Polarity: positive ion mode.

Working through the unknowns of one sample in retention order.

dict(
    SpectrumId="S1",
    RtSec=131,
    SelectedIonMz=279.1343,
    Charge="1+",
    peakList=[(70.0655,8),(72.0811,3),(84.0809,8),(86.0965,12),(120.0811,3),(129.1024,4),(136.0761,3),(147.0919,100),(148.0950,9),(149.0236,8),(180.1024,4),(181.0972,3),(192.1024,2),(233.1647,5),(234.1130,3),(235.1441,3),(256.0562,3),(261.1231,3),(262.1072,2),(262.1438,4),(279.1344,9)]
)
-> Likely alpha-ribazole, Cc1cc2ncn(C3OC(CO)C(O)C3O)c2cc1C (C14H18N2O4, [M+H]+). Likely class: Nucleoside and nucleotide analogues.
Possible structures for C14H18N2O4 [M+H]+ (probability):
alpha-ribazole, Cc1cc2ncn(C3OC(CO)C(O)C3O)c2cc1C (0.76)
other (0.24)
Fragment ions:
70.0655 = C4H8N+
84.0809 = C5H10N+
86.0965 = C5H12N+
147.0919 = C9H11N2+
149.0236 = C8H5O3+
180.1024 = C10H14NO2+ (loss of C4H5NO2)
279.1344 = C14H19N2O4+ (precursor)

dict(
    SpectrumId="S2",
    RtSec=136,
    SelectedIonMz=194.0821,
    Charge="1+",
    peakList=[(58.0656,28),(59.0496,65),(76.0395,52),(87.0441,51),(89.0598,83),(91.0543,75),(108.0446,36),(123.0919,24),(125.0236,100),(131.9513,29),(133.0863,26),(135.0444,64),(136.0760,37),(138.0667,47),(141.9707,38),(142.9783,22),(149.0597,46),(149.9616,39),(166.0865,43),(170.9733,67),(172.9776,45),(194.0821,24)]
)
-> Tentative composition C10H12NO3+. This scan alone may not settle the call.
Fragment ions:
58.0656 = C3H8N+
59.0496 = C3H7O+
76.0395 = C2H6NO2+
87.0441 = C4H7O2+
89.0598 = C4H9O2+
91.0543 = C7H7+
108.0446 = C6H6NO+ (loss of C4H6O2)
125.0236 = C6H5O3+ (loss of C4H7N)
135.0444 = C8H7O2+ (loss of C2H5NO)
136.0760 = C8H10NO+ (loss of C2H2O2)
149.0597 = C9H9O2+ (loss of CH3NO)
166.0865 = C9H12NO2+ (loss of CO)
194.0821 = C10H12NO3+ (precursor)

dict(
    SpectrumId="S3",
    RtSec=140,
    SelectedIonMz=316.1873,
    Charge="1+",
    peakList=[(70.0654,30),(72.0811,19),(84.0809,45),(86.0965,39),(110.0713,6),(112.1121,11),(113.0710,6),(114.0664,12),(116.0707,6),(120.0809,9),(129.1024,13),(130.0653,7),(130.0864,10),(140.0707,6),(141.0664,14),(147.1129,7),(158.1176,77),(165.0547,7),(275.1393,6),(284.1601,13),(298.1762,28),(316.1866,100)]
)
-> Tentative composition C14H26N3O5+.
Fragment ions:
70.0654 = C4H8N+
72.0811 = C4H10N+
84.0809 = C5H10N+
86.0965 = C5H12N+
110.0713 = C5H8N3+
112.1121 = C7H14N+
113.0710 = C5H9N2O+
114.0664 = C4H8N3O+
116.0707 = C5H10NO2+
120.0809 = C8H10N+
129.1024 = C6H13N2O+
130.0653 = C9H8N+
130.0864 = C6H12NO2+
140.0707 = C7H10NO2+
141.0664 = C6H9N2O2+
147.1129 = C6H15N2O2+
158.1176 = C8H16NO2+
165.0547 = C9H9O3+
284.1601 = C13H22N3O4+ (loss of CH4O)
298.1762 = C14H24N3O4+ (loss of H2O)
316.1866 = C14H26N3O5+ (precursor)

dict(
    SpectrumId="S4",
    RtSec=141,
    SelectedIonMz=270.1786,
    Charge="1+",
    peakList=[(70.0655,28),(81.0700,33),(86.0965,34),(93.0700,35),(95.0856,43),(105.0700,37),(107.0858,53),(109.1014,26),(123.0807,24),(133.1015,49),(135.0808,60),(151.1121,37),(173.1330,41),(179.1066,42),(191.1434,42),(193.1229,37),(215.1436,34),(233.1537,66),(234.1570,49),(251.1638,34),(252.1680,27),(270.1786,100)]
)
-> Precursor loses H2O to 252.1680, 2 H2O to 234.1570. Fragments with one fitting formula: 86.0965 C5H12N+, 70.0655 C4H8N+. Commonly read as 86.0965 (leucine or isoleucine immonium), 70.0655 (proline immonium), though other structures fit.

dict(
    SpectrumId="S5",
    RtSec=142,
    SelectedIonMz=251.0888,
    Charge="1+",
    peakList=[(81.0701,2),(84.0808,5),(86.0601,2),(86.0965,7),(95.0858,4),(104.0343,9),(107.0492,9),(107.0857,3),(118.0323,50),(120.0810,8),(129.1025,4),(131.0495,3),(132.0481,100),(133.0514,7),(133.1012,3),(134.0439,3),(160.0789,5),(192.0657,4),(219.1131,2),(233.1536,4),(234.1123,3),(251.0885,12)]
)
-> Fragments with one fitting formula: 120.0810 C8H10N+, 107.0492 C7H7O+, 104.0343 C3H6NO3+, 86.0965 C5H12N+.

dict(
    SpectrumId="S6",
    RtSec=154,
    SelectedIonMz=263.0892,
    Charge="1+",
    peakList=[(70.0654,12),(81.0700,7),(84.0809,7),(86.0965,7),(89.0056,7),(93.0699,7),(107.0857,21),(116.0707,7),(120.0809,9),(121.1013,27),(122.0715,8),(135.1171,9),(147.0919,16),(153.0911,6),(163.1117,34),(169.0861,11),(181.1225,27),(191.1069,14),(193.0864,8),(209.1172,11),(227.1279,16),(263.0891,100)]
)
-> Fragments with one fitting formula: 163.1117 C11H15O+, 147.0919 C9H11N2+, 135.1171 C10H15+, 122.0715 C6H8N3+, 121.1013 C9H13+, 120.0809 C8H10N+, 116.0707 C5H10NO2+, 107.0857 C8H11+, 93.0699 C7H9+, 86.0965 C5H12N+, 84.0809 C5H10N+, 81.0700 C6H9+, 70.0654 C4H8N+. Commonly read as 120.0809 (phenylalanine immonium), 86.0965 (leucine or isoleucine immonium), 84.0809 (lysine or pipecolate immonium), though other structures fit.

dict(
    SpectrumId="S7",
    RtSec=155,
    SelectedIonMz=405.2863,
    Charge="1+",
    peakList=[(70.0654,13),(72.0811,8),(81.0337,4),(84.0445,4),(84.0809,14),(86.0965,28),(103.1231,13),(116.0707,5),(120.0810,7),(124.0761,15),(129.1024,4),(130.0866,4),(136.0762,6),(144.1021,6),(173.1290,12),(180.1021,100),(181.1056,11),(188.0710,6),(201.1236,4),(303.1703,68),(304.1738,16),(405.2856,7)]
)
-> Tentative composition C22H37N4O3+. This scan alone may not settle the call.
Fragment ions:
70.0654 = C4H8N+
72.0811 = C4H10N+
81.0337 = C5H5O+
84.0809 = C5H10N+
86.0965 = C5H12N+
103.1231 = C5H15N2+
116.0707 = C5H10NO2+
120.0810 = C8H10N+
124.0761 = C7H10NO+
136.0762 = C8H10NO+
144.1021 = C7H14NO2+
173.1290 = C8H17N2O2+
180.1021 = C10H14NO2+
188.0710 = C11H10NO2+
201.1236 = C9H17N2O3+
303.1703 = C17H23N2O3+
405.2856 = C22H37N4O3+ (precursor)

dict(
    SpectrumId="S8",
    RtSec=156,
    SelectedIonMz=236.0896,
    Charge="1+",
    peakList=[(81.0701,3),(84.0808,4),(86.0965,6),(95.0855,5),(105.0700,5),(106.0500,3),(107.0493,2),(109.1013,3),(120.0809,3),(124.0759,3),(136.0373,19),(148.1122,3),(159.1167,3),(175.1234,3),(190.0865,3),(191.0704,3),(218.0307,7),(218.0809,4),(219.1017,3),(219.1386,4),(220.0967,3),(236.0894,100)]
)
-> Tentative composition C10H15NNaO4+. This ion alone may not settle the call.
Fragment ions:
81.0701 = C6H9+
84.0808 = C5H10N+
86.0965 = C5H12N+
95.0855 = C7H11+
105.0700 = C8H9+
106.0500 = C3H8NO3+
107.0493 = C7H7O+
109.1013 = C8H13+
120.0809 = C8H10N+
124.0759 = C7H10NO+
136.0373 = C5H7NNaO2+
236.0894 = C10H15NNaO4+ (precursor)
